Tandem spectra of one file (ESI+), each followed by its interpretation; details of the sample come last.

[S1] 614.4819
45.036=32  80.051=28  89.061=253[C4H9O2+]  133.086=285[C6H13O3+]  177.111=168[C8H17O4+]  221.137=56[C10H21O5+]  265.164=34[C12H25O6+]  327.198=47  361.222=48  371.229=75[C16H35O9+]  415.254=683[C18H39O10+]  543.426=30[C31H59O7+ (loss of H9NO3)]  597.452=55[C31H65O10+ (loss of NH3)]  614.482=999[C31H68NO10+ (precursor)]
Call: C31H68NO10+; most likely C31H64O10 as [M+NH4]+. No structure assigned. Estimated probability 0.81. Elutes at 489 s.
Ranked candidates for C31H64O10 [M+NH4]+: CCCCCCCCCCCCCOCCOCCOCCOCCOCCOCCOCCOCCOCCO: 0.05; CCCCCCCC(CCCCC)OCCOCCOCCOCCOCCOCCOCCOCCOCCO: 0.05; CCCCCCCCCCCC(C)OCCOCCOCCOCCOCCOCCOCCOCCOCCO (in silico): 0.03; something else: 0.87

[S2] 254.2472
55.057=655  57.072=402  69.072=999  79.055=300[C6H7+]  81.071=490[C6H9+]  83.087=862[C6H11+]  93.071=421[C7H9+]  95.086=411[C7H11+]  97.102=511[C7H13+]  107.086=314[C8H11+]  121.101=300[C9H13+]  135.117=319[C10H15+]  219.211=369[C16H27+ (loss of H2O + NH3)]  254.248=480[C16H32NO+ (precursor)]
Call: The ion is C16H32NO+. Another ion of the same compound would help confirm this. Estimated probability 0.93. Elutes at 489 s.

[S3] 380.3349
43.058=44  45.036=184  57.073=102  71.087=147[C5H11+]  85.102=125[C6H13+]  89.061=643  107.072=68[C4H11O3+]  133.086=328  151.097=90[C6H15O4+]  177.114=96  195.125=241  251.051=46  339.211=47  363.311=999[C20H43O5+ (loss of NH3)]
Call: [M+NH4]+ of C20H42O5; probably 3,6,9,12-Tetraoxatetracosan-1-ol, CCCCCCCCCCCCOCCOCCOCCOCCO or a near isomer. Class: Organooxygen compounds. Estimated probability 0.79. Elutes at 489 s.
Ranked candidates for C20H42O5 [M+NH4]+: 3,6,9,12-Tetraoxatetracosan-1-ol, CCCCCCCCCCCCOCCOCCOCCOCCO: 0.79; 2-[2-[2-[2-(3-methylundecoxy)ethoxy]ethoxy]ethoxy]ethanol, CCCCCCCCC(C)CCOCCOCCOCCOCCO: 0.06; something else: 0.15

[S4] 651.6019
109.102=105[C8H13+]  111.115=82  167.141=117[C11H19O+]  183.139=74[C11H19O2+]  184.173=162  200.167=118  273.259=198[C20H33+]  291.266=539  308.297=999[C20H38NO+]  309.285=170  326.306=965[C20H40NO2+]  341.264=72  398.231=90  398.289=77
Call: Best ion formula, uncertain: C40H79N2O4+. Estimated probability 0.84. Elutes at 490 s.

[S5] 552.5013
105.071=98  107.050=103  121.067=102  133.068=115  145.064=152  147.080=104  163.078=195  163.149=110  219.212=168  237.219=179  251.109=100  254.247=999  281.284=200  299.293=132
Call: Ranked ion formulas (unconfirmed): C34H66NO4+ 0.55. Assuming C34H66NO4+: fragments: 299.293 C19H39O2+, 281.284 C19H37O+, 254.247 C16H32NO+, 237.219 C16H29O+, 219.212 C16H27+, 163.149 C12H19+, 147.080 C10H11O+, 145.064 C10H9O+, 107.050 C7H7O+, 105.071 C8H9+. Elutes at 490 s.

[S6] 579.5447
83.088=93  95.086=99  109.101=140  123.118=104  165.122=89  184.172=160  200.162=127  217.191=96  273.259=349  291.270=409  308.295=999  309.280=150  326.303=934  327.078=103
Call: Small ions: 123.118 C9H15+, 95.086 C7H11+. Ranked ion formulas (unconfirmed): C36H71N2O3+ 0.25. Elutes at 490 s.

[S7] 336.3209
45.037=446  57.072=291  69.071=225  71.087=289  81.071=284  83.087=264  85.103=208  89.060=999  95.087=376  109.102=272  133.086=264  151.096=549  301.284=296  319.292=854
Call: Losses from the precursor: NH3 to 319.292, H2O + NH3 to 301.284. Small ions: 109.102 C8H13+, 95.087 C7H11+, 89.060 C4H9O2+, 83.087 C6H11+, 81.071 C6H9+, 69.071 C5H9+. Often a marker: 89.060 (polyethylene glycol unit); isomers are possible. Elutes at 491 s.

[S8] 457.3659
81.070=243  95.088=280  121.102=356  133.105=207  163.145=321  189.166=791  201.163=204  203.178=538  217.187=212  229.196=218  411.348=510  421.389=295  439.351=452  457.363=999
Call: The ion is C30H49O3+. Elutes at 491 s.

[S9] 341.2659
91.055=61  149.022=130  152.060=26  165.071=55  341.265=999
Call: The ion is C18H38NaO4+. Another ion of the same compound would help confirm this. Elutes at 492 s.

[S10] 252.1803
45.037=392  55.056=47  67.059=78  73.029=999[C3H5O2+]  73.063=217[C4H9O+]  89.062=254  101.059=96[C5H9O2+]  196.058=89
Call: Tentatively 2-[2-(2-butoxyethoxy)ethoxy]ethyl formate, CCCCOCCOCCOCCOC=O (C11H22O5, [M+NH4]+). Class: Carboxylic acids and derivatives. Estimated probability 0.56. Elutes at 493 s.
Ranked candidates for C11H22O5 [M+NH4]+: 2-[2-(2-butoxyethoxy)ethoxy]ethyl formate, CCCCOCCOCCOCCOC=O: 0.56; something else: 0.44

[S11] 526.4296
45.037=137  89.061=669  105.070=113[C8H9+]  133.087=370  145.099=54[C11H13+]  177.110=177  205.064=48  221.134=50  239.148=77[C10H23O6+]  327.201=999[C14H31O8+]  327.257=80  491.359=49  509.416=339  526.428=710[C27H60NO8+ (precursor)]
Call: C27H60NO8+; most likely C27H56O8 as [M+NH4]+. No structure assigned. Class: Organooxygen compounds. Estimated probability 0.84. Elutes at 493 s.

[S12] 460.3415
57.071=97[C4H9+]  80.047=76  109.104=178  119.090=47  121.104=280  147.083=207  187.108=58  227.167=257  297.193=588  297.207=368[C17H29O4+]  339.244=353  381.301=999[C23H41O4+ (loss of C5H5N)]  425.302=919[C28H41O3+ (loss of H2O + NH3)]
Call: Best ion formula, uncertain: C28H46NO4+. Estimated probability 0.73. Elutes at 493 s.

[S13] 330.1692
91.056=243  105.070=684[C8H9+]  107.051=602[C7H7O+]  115.057=262  121.066=269[C8H9O+]  131.087=238  133.065=999[C9H9O+]  145.066=130[C10H9O+]  147.083=154  159.080=210[C11H11O+]  163.075=456[C10H11O2+]  177.088=105  189.091=377[C12H13O2+]  330.164=107
Call: Tentatively c1cc(OCC2CO2)ccc1Cc1ccc(OCC2CO2)cc1 or a related isomer (C19H20O4, [M+NH4]+). Class: Benzene and substituted derivatives. Estimated probability 0.55. Elutes at 494 s.
Ranked candidates for C19H20O4 [M+NH4]+: c1cc(OCC2CO2)ccc1Cc1ccc(OCC2CO2)cc1: 0.30; c1ccc(OCC2CO2)c(Cc2ccccc2OCC2CO2)c1: 0.12; c1ccc(OCC2CO2)c(Cc2ccc(OCC3CO3)cc2)c1: 0.07; something else: 0.51

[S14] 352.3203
55.057=145  67.057=325  69.073=276  79.056=206[C6H7+]  81.071=576[C6H9+]  93.069=223[C7H9+]  95.086=589[C7H11+]  109.101=211[C8H13+]  121.101=150[C9H13+]  135.119=228  187.150=178  265.228=155  317.286=222[C22H37O+ (loss of H2O + NH3)]  335.296=999[C22H39O2+ (loss of NH3)]
Call: C22H42NO2+; most likely C22H38O2 as [M+NH4]+. No structure assigned. Class: Fatty Acyls. Estimated probability 0.88. Elutes at 494 s.

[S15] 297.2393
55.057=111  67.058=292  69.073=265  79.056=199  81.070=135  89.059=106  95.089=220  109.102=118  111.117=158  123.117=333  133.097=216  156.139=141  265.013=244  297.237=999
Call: Small ions: 111.117 C8H15+, 109.102 C8H13+, 89.059 C4H9O2+, 79.056 C6H7+. Often a marker: 89.059 (polyethylene glycol unit); isomers are possible. Elutes at 494 s.

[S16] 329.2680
67.057=585  69.074=645  81.072=565  83.087=458[C6H11+]  93.072=467  95.086=532[C7H11+]  97.101=435[C7H13+]  98.984=791  121.102=602[C9H13+]  135.118=584  137.134=443  149.131=462[C11H17+]  237.221=745[C16H29O+ (loss of C3H8O3)]  311.259=999[C19H35O3+ (loss of H2O)]
Call: Probably MG 16:1, C19H36O4, as [M+H]+. Estimated probability 0.75. Elutes at 494 s.

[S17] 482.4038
45.039=133  89.061=511  133.086=427  177.113=218  195.123=74[C8H19O5+]  235.149=114  283.176=999[C12H27O7+]  437.401=52  465.370=127  482.404=245[C25H56NO7+ (precursor)]
Call: C25H56NO7+; most likely C25H52O7 as [M+NH4]+. No structure assigned. Estimated probability 0.78. Elutes at 495 s.
Ranked candidates for C25H52O7 [M+NH4]+: CCCCCCCCCCCCCOCCOCCOCCOCCOCCOCCO: 0.13; CCCCCCCCCCCC(C)OCCOCCOCCOCCOCCOCCO (in silico): 0.07; something else: 0.80

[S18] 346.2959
67.056=307[C5H7+]  69.072=156  81.070=647[C6H9+]  83.087=115[C6H11+]  93.069=485[C7H9+]  95.087=427[C7H11+]  98.982=377  109.103=296  111.078=99  121.100=554[C9H13+]  135.108=293  149.132=154[C11H17+]  219.221=187  311.257=999[C19H35O3+ (loss of H2O + NH3)]
Call: C19H40NO4+; most likely C19H36O4 as [M+NH4]+. No structure assigned. Class: Glycerolipids. Estimated probability 0.96. Elutes at 495 s.

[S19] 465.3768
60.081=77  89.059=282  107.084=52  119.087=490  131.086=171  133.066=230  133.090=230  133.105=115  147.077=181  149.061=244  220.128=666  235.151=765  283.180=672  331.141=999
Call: Best ion formula, uncertain: C25H53O7+. Another ion of the same compound would help confirm this. Elutes at 495 s.

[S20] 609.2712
280.262=295  310.162=207[C16H24NO5+]  312.270=166  476.245=205[C29H34NO5+]  477.222=205[C29H33O6+]  487.219=207[C29H31N2O5+]  489.229=208  515.247=320  521.236=107  531.242=999[C33H31N4O3+ (loss of C2H6O3)]  531.402=190  541.215=246  559.244=556  591.260=798[C35H35N4O5+ (loss of H2O)]
Call: Best ion formula, uncertain: C35H37N4O6+. Class: Tetrapyrroles and derivatives. Estimated probability 0.64. Elutes at 495 s.

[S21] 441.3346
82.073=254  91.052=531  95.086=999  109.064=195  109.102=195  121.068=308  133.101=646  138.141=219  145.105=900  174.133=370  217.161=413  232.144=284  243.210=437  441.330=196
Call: Small ions: 109.102 C8H13+, 95.086 C7H11+. Elutes at 496 s.

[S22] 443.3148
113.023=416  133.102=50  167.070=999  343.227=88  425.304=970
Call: Losses from the precursor: H2O to 425.304. Ranked ion formulas (unconfirmed): C28H43O4+ 0.79; C23H43N2O6+ 0.11; C26H44NaO4+ 0.08. Assuming C28H43O4+: fragment formulas: 425.304 C28H41O3+, 343.227 C22H31O3+, 167.070 C9H11O3+, 133.102 C10H13+, 113.023 C5H5O3+. Elutes at 496 s.

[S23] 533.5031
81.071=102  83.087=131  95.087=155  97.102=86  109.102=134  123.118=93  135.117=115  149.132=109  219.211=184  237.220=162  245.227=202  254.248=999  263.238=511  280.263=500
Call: Ranked ion formulas (unconfirmed): C34H65N2O2+ 0.51. Assuming C34H65N2O2+: main product ions: 280.263 C18H34NO+, 263.238 C18H31O+, 254.248 C16H32NO+, 245.227 C18H29+, 237.220 C16H29O+, 219.211 C16H27+, 149.132 C11H17+, 135.117 C10H15+, 123.118 C9H15+, 109.102 C8H13+, 97.102 C7H13+, 95.087 C7H11+, 83.087 C6H11+, 81.071 C6H9+. Elutes at 496 s.

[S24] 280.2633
55.056=284  67.056=680  69.071=653[C5H9+]  79.055=402[C6H7+]  81.071=999[C6H9+]  83.086=536[C6H11+]  91.055=350[C7H7+]  93.070=420[C7H9+]  95.086=997[C7H11+]  97.101=294[C7H13+]  105.070=288[C8H9+]  107.086=294[C8H11+]  109.101=537[C8H13+]  263.236=326[C18H31O+ (loss of NH3)]
Call: Best ion formula, uncertain: C18H34NO+. Estimated probability 0.80. Elutes at 497 s.

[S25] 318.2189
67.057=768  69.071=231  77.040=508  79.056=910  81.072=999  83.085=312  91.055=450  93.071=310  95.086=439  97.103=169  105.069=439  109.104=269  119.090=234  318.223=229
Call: The ion is C18H33KNO+. Another ion of the same compound would help confirm this. Much of the strong signal is not assigned to this ion. Elutes at 498 s.

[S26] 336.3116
70.041=16  99.093=18[C5H11N2+]  112.061=15  124.087=18[C6H10N3+]  155.154=46[C9H19N2+]  168.124=46[C7H14N5+]  180.149=19[C10H18N3+]  224.186=137[C11H22N5+]  280.249=278[C15H30N5+ (loss of C4H8)]  336.312=999[C19H38N5+ (precursor)]
Call: Tentatively 2-N,2-N,4-N,4-N-tetrabutyl-1,3,5-triazine-2,4-diamine, CCCCN(CCCC)c1ncnc(N(CCCC)CCCC)n1 (C19H37N5, [M+H]+). Estimated probability 0.59. Elutes at 498 s.
Ranked candidates for C19H37N5 [M+H]+: 2-N,2-N,4-N,4-N-tetrabutyl-1,3,5-triazine-2,4-diamine, CCCCN(CCCC)c1ncnc(N(CCCC)CCCC)n1: 0.59; CC(C)CN(CC(C)C)c1ncnc(N(CC(C)C)CC(C)C)n1 (in silico): 0.03; something else: 0.38

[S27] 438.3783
45.037=110  89.061=548  133.066=56  133.087=390  151.094=51  163.076=49  177.115=82  195.120=61  223.116=50[C9H19O6+]  239.148=999[C10H23O6+]  299.235=202  421.345=103
Call: C23H52NO6+; most likely C23H48O6 as [M+NH4]+. No structure assigned. Class: Organooxygen compounds. Estimated probability 0.88. Elutes at 498 s.
Ranked candidates for C23H48O6 [M+NH4]+: 2-[2-[2-[2-(2-tridecoxyethoxy)ethoxy]ethoxy]ethoxy]ethanol, CCCCCCCCCCCCCOCCOCCOCCOCCOCCO: 0.15; CCCCCCCCCCCC(C)OCCOCCOCCOCCOCCO (in silico): 0.05; something else: 0.80

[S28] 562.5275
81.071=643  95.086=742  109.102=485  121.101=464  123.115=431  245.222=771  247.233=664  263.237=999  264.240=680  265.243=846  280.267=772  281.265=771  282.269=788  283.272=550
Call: Small ions: 109.102 C8H13+, 95.086 C7H11+, 81.071 C6H9+. Elutes at 499 s.

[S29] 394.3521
45.037=157  69.069=55[C5H9+]  89.062=609  107.074=50  114.090=84  133.086=380  177.108=128  195.123=999[C8H19O5+]  250.172=114  376.312=117  376.327=47
Call: C21H48NO5+; most likely C21H44O5 as [M+NH4]+. No structure assigned. Class: Organooxygen compounds. This scan alone may not settle the call. Estimated probability 0.91. Elutes at 499 s.
Ranked candidates for C21H44O5 [M+NH4]+: 2-[2-[2-(2-tridecoxyethoxy)ethoxy]ethoxy]ethanol, CCCCCCCCCCCCCOCCOCCOCCOCCO: 0.12; 2-[2-[2-(2-tridecan-7-yloxyethoxy)ethoxy]ethoxy]ethanol, CCCCCCC(CCCCCC)OCCOCCOCCOCCO: 0.06; CCCCCCCCCCCC(C)OCCOCCOCCOCCO (in silico): 0.04; something else: 0.78

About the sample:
Source given for the study: unidentified soil organisms
Mass spectrometer: TripleTOF 5600
Sample: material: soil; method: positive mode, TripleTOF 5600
Study: Nitrogen deposition soil samples
